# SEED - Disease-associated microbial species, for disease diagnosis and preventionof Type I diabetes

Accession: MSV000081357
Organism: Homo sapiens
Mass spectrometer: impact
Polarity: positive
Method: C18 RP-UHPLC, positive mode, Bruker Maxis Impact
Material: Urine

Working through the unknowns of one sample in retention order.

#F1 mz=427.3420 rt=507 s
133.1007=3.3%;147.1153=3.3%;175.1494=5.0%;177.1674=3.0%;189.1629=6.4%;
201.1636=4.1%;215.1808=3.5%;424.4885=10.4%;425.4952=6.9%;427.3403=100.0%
Fragments with one fitting formula: 133.1007 C10H13+. No confident formula. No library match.

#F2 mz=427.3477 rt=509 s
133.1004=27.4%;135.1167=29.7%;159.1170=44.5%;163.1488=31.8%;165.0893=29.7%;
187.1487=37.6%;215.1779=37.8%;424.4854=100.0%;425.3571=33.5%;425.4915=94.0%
Fragments with one fitting formula: 163.1488 C12H19+, 159.1170 C12H15+, 135.1167 C10H15+, 133.1004 C10H13+. No confident formula. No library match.

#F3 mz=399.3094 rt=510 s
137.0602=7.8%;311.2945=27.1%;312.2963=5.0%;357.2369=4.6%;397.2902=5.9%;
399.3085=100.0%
Ranked ion formulas (unconfirmed): C23H43O5+ (score 0.33, explains 54%). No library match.

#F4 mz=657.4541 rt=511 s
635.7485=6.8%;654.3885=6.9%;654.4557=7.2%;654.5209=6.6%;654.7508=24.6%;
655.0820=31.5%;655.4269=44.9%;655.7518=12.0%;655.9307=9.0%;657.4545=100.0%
Ion formula probably C34H66NaO10+. This spectrum alone may not be enough to confirm it. Some main peaks are unassigned, so the spectrum may be mixed.

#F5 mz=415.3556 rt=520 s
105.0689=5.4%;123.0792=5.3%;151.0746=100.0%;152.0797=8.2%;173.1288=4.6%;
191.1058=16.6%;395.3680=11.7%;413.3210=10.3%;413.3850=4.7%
Ion formula probably C28H47O2+.
Possible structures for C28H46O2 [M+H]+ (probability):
CC(C)=CCCC(C)CCCC(C)CCCC1(C)CCc2cc(O)c(C)c(C)c2O1 28%
CC(C)=CCCC(C)CCCC(C)CCCC1(C)CCc2c(C)c(O)cc(C)c2O1 13%
not listed 59%
Annotated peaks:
191.1058 C12H15O2+
151.0746 C9H11O2+
123.0792 C8H11O+
105.0689 C8H9+

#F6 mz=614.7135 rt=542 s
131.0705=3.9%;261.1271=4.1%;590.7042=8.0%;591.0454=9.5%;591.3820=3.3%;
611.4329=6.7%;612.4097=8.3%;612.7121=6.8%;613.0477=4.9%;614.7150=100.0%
Fragments with one fitting formula: 131.0705 C6H11O3+. No confident formula. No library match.

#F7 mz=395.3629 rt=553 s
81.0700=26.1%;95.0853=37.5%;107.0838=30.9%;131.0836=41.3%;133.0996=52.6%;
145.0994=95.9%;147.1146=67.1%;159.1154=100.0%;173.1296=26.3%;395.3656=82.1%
Fragments with one fitting formula: 95.0853 C7H11+, 81.0700 C6H9+. No confident formula. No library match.

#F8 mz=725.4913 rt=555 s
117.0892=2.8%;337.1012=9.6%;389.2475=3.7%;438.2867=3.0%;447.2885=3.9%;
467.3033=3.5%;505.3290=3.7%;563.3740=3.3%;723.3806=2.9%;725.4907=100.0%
No confident formula. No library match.

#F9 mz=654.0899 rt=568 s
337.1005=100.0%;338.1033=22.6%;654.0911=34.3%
Ranked ion formulas (unconfirmed): C30H24NO14S+ (score 0.17, explains 60%). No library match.

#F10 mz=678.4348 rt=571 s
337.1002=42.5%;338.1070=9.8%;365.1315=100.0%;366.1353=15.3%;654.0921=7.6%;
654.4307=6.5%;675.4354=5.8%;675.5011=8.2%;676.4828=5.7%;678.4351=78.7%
Ranked ion formulas (unconfirmed): C34H65NO10P+ (score 0.25, explains 53%). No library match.

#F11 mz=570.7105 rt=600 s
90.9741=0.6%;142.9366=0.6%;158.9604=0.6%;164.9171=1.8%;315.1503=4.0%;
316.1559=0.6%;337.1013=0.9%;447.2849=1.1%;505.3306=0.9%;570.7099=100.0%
Reads as inorganic or metal-containing ion. A better scan would help confirm this.

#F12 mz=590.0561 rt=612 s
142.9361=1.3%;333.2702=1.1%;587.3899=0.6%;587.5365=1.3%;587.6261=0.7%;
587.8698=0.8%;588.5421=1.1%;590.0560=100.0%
Reads as inorganic or metal-containing ion. A better scan would help confirm this.

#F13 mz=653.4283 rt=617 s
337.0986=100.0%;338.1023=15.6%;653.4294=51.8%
Ranked ion formulas (unconfirmed): C35H62N2O7P+ (score 0.08, explains 53%). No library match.

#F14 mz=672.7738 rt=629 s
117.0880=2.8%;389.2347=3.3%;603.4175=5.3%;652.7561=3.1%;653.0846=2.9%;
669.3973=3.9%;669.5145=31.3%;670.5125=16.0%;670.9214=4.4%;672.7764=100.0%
Reads as inorganic or metal-containing ion. A better scan would help confirm this.

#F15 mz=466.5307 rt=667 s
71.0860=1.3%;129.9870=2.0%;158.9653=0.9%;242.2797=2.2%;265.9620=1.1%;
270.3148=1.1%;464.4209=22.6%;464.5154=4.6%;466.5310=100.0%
Ion formula probably C32H68N+.

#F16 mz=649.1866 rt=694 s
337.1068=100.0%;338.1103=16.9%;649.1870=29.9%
Ranked ion formulas (unconfirmed): C29H33N2O15+ (score 0.08, explains 64%). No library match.

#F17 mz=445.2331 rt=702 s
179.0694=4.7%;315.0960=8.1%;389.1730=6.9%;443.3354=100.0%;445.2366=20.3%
Ion formula probably C20H39NaO7P+. This spectrum alone may not be enough to confirm it. Some main peaks are unassigned, so the spectrum may be mixed.

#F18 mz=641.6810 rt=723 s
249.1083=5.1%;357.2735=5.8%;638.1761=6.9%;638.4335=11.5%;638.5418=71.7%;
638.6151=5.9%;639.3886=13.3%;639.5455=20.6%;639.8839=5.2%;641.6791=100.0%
Reads as inorganic or metal-containing ion.

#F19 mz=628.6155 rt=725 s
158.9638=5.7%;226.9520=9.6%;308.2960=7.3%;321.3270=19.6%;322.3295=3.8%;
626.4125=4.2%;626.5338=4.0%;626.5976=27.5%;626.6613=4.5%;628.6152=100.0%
Ion C41H78N3O+, likely [M]+ of C41H78N3O; structure open.
